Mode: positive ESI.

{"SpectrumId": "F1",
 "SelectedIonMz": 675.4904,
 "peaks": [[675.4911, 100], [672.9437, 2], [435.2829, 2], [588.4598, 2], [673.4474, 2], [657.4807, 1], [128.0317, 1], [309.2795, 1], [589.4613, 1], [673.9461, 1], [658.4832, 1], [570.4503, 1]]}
Neutral losses: H2O to 657.4807. C37H68N2NaO7+; most likely C37H68N2O7 as [M+Na]+. No structure assigned. This scan alone may not settle the call. Confidence 0.82. Elutes at 22.8 min.
Candidates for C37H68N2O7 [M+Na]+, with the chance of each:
CC(C)CCCCCCCC=CCCC(=O)OC(CCCCCCCCCCCC(C)C)CC(=O)NCC(=O)NC(CO)C(=O)O: 31%
CCCCCC=CCCCCCCCC(=O)OC(CCCCCCCC)CCCCCCCC(=O)NCC(=O)NC(CO)C(=O)O: 10%
none of these: 59%

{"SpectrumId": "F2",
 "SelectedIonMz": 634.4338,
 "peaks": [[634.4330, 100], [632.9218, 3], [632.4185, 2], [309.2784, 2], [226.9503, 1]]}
Ion formula probably C31H67NNaO6P2+. Elutes at 23.0 min.

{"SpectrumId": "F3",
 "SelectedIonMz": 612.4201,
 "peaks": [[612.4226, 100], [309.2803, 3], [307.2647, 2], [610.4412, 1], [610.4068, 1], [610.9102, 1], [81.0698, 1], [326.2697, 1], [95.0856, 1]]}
Fragments with one fitting formula: 95.0856 C7H11+, 81.0698 C6H9+. No confident formula. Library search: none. Elutes at 23.2 min.

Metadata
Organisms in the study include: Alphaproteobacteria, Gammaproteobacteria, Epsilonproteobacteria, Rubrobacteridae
MS platform: maXis
Material: bacterial cells
Extract: acetone extract of biomass
Method: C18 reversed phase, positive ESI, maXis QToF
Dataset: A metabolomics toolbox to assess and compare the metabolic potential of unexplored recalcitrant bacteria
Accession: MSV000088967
